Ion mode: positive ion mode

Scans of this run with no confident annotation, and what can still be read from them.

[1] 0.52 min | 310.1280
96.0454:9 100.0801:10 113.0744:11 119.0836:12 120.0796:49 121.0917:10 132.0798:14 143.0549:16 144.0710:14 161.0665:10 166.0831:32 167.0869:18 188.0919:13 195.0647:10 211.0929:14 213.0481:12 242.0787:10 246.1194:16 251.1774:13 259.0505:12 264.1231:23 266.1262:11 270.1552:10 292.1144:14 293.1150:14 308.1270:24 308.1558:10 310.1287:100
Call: Ion formula probably C15H20NO6+.

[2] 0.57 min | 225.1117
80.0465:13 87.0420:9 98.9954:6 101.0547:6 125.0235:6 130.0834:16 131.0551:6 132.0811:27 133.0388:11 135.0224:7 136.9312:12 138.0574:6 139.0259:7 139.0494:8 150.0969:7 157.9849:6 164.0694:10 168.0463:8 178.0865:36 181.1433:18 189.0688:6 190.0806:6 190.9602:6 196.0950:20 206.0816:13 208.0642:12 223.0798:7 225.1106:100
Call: The ion is C12H17O4+. A better scan would help confirm this.

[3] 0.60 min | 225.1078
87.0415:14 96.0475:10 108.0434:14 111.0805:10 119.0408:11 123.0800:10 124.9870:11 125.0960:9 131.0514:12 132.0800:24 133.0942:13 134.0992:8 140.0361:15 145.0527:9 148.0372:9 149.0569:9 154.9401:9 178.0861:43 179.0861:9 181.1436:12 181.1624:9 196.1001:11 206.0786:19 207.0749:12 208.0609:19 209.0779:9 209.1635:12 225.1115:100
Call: Fragments with one fitting formula: 125.0960 C8H13O+. No formula scored well. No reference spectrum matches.

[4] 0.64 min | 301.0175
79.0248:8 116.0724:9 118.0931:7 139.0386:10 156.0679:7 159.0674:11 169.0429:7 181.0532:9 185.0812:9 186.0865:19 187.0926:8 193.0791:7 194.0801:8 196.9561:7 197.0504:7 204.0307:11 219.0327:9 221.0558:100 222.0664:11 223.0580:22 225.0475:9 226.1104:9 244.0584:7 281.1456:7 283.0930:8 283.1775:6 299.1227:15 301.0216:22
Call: Fragments with one fitting formula: 139.0386 C7H7O3+. No formula scored well. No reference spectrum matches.

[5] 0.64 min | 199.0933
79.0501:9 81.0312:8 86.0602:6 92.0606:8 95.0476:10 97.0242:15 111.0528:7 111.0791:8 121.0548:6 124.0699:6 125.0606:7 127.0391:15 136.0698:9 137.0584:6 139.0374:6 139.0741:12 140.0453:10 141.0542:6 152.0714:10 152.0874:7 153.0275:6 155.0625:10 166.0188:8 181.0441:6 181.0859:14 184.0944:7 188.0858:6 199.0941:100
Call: Ion formula probably C8H16NaO4+. A better scan would help confirm this.

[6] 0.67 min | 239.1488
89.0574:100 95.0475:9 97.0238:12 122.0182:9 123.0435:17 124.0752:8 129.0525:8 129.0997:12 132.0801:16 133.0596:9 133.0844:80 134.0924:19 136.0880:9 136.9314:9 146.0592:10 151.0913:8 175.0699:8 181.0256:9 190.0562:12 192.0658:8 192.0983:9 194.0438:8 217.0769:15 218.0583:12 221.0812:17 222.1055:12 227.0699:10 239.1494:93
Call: Fragments with one fitting formula: 132.0801 C9H10N+, 124.0752 C7H10NO+. No formula scored well. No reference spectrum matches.

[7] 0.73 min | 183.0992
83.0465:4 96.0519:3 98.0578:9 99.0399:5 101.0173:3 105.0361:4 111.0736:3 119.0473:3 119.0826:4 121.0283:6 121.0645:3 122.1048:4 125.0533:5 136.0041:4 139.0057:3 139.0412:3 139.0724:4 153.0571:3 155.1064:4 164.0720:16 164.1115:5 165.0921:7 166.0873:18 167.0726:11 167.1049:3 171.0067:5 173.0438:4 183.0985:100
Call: Likely inorganic or metal-containing ion. A better scan would help confirm this. Confidence 0.63.

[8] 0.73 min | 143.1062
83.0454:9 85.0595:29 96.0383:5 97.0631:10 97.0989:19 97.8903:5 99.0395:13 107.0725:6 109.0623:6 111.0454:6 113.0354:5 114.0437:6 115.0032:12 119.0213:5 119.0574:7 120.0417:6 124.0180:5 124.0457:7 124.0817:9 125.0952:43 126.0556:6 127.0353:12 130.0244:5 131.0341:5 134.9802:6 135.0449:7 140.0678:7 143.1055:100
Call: Ion formula probably C8H15O2+.
